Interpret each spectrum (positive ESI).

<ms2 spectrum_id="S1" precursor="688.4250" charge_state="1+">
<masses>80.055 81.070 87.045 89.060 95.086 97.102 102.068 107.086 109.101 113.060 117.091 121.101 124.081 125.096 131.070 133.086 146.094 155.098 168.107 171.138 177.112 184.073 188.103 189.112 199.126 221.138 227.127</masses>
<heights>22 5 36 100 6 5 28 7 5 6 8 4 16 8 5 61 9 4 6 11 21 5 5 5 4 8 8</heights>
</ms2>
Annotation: Formula candidates: C35H62NO12+, score 0.24. Fragments with one fitting formula: 109.101 C8H13+, 107.086 C8H11+, 95.086 C7H11+, 89.060 C4H9O2+, 87.045 C4H7O2+. RT 5.0 min.

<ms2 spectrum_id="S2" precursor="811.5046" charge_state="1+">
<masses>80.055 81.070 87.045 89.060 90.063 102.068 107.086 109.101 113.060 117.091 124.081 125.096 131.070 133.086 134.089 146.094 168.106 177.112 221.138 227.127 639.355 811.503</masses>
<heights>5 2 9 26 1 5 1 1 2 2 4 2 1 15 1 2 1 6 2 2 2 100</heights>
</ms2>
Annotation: [M+Na]+ of C38H76O16; best candidate, uncertain: CCCCCCCCCC(=O)OCCOCCOCCOCCOCCOCCOCCOCCOCCOCCOCCOCCOCCOCCO. This ion alone may not settle the call. (p = 0.67). RT 5.1 min.

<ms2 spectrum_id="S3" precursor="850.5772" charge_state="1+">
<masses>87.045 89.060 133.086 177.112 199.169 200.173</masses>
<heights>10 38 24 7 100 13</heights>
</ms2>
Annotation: [M+NH4]+ of C40H80O17; best candidate, uncertain: CCCCCCCCCC(=O)OCCOCCOCCOCCOCCOCCOCCOCCOCCOCCOCCOCCOCCOCCOCCO. (p = 0.66). RT 5.1 min.
Structure candidates for C40H80O17 [M+NH4]+, most likely first: CCCCCCCCCC(=O)OCCOCCOCCOCCOCCOCCOCCOCCOCCOCCOCCOCCOCCOCCOCCO, p=0.66; none of these, p=0.34

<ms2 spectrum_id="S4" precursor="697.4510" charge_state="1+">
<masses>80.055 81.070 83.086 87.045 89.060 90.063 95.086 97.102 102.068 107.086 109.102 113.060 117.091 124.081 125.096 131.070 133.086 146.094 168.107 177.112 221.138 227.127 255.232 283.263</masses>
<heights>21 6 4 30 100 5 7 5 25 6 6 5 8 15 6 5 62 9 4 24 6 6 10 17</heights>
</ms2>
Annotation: Formula candidates: C38H65O11+, score 0.45. Fragments with one fitting formula: 117.091 C6H13O2+, 95.086 C7H11+, 89.060 C4H9O2+, 87.045 C4H7O2+, 81.070 C6H9+. RT 5.2 min.

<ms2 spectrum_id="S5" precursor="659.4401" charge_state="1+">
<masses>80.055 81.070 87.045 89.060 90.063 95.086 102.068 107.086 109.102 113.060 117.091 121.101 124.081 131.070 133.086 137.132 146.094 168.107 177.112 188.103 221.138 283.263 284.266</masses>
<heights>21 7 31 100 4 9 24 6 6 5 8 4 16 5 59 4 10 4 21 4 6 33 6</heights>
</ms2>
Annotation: Fragments with one fitting formula: 107.086 C8H11+, 95.086 C7H11+, 89.060 C4H9O2+, 87.045 C4H7O2+, 81.070 C6H9+. RT 5.2 min.

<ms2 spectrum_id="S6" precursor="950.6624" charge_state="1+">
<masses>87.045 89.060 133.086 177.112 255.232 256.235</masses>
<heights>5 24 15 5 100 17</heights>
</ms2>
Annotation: [M+NH4]+ of C46H92O18; probably CCCCCCCCCCCCCC(=O)OCCOCCOCCOCCOCCOCCOCCOCCOCCOCCOCCOCCOCCOCCOCCOCCO or a near isomer. (p = 0.75). RT 5.6 min.
Structure candidates for C46H92O18 [M+NH4]+, most likely first: CCCCCCCCCCCCCC(=O)OCCOCCOCCOCCOCCOCCOCCOCCOCCOCCOCCOCCOCCOCCOCCOCCO, p=0.75; none of these, p=0.25

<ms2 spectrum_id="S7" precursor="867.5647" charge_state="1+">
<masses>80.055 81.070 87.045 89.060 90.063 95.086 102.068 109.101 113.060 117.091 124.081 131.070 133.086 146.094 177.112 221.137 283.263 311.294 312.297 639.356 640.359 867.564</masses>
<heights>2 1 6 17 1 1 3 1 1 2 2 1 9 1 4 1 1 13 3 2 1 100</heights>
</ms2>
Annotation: [M+Na]+ of C42H84O16; probably CCCCCCCCCCCCCC(=O)OCCOCCOCCOCCOCCOCCOCCOCCOCCOCCOCCOCCOCCOCCO or a near isomer. This ion alone may not settle the call. (p = 0.73). RT 5.6 min.

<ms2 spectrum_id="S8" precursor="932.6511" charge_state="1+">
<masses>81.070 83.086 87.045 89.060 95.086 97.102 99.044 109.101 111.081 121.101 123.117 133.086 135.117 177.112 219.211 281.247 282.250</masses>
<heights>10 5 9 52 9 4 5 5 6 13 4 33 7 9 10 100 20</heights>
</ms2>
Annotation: Tentative composition C46H94NO17+. This ion alone may not settle the call. (p = 0.86). RT 5.6 min.

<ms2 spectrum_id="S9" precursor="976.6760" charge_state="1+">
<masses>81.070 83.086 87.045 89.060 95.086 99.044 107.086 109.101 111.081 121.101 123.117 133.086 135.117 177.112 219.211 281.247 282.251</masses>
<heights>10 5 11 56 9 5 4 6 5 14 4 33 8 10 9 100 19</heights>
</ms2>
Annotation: Fragments with one fitting formula: 121.101 C9H13+, 95.086 C7H11+, 89.060 C4H9O2+, 87.045 C4H7O2+, 81.070 C6H9+. RT 5.6 min.

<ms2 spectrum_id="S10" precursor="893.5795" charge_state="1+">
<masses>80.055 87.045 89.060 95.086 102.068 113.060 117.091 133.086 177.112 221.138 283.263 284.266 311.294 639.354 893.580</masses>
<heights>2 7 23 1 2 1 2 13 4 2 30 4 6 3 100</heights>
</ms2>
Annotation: Fragments with one fitting formula: 89.060 C4H9O2+, 87.045 C4H7O2+. RT 5.6 min.

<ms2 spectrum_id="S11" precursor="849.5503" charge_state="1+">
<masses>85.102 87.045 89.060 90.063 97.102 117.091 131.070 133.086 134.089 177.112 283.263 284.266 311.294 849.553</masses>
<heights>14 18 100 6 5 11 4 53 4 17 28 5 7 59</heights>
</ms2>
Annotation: Fragments with one fitting formula: 89.060 C4H9O2+, 87.045 C4H7O2+, 85.102 C6H13+. RT 5.7 min.

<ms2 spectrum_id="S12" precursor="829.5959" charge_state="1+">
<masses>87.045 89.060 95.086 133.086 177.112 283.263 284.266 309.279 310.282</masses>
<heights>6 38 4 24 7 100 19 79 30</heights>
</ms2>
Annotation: Fragments with one fitting formula: 89.060 C4H9O2+, 87.045 C4H7O2+. RT 5.8 min.

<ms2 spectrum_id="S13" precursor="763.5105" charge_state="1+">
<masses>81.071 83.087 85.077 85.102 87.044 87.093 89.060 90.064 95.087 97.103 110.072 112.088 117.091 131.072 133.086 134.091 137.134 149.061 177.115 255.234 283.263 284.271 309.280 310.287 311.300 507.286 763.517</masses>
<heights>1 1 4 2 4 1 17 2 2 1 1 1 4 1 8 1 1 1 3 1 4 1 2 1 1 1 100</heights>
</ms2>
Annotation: Fragments with one fitting formula: 89.060 C4H9O2+, 87.044 C4H7O2+, 85.077 C4H9N2+. RT 5.8 min.

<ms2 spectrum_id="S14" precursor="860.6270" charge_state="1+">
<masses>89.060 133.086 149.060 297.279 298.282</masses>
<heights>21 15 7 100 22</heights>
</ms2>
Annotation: C43H90NO15+; most likely C43H86O15 as [M+NH4]+. No structure assigned. (p = 0.81). RT 5.9 min.
Structure candidates for C43H86O15 [M+NH4]+, most likely first: CCCCCCCCCCCCCCCCC(=O)OCCOCCOCCOCCOCCOCCOCCOCCOCCOCCOCCOCCOCCO (in silico), p=0.18; none of these, p=0.82

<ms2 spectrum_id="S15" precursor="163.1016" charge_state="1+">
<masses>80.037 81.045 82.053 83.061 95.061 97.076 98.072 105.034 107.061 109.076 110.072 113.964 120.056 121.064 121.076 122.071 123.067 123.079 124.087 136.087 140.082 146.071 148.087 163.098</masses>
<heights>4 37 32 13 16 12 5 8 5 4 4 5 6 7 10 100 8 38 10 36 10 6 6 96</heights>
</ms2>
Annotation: Unknown. RT 6.3 min.

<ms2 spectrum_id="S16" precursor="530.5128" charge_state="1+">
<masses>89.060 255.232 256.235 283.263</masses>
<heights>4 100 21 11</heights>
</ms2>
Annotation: Formula candidates: C32H68NO4+, score 0.74. RT 6.4 min.

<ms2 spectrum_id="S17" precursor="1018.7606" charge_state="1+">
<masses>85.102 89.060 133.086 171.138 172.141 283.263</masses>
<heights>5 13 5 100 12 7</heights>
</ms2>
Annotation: Fragments with one fitting formula: 89.060 C4H9O2+, 85.102 C6H13+. RT 6.4 min.

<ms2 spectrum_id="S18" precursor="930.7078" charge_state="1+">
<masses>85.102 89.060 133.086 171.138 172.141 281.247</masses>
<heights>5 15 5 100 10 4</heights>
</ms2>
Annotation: Tentative composition C48H100NO15+. This ion alone may not settle the call. (p = 0.79). RT 6.4 min.

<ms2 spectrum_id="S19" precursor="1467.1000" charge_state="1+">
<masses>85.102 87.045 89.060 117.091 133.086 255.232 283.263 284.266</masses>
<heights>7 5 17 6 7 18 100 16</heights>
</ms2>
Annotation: Fragments with one fitting formula: 89.060 C4H9O2+, 85.102 C6H13+. RT 6.6 min.

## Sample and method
Listed for the study as a whole: Homo sapiens, environmental samples
MS platform: Orbitrap (Q-Exactive)
Preparation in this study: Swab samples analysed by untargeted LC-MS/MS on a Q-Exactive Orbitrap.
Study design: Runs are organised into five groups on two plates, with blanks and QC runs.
Sample: material: swab
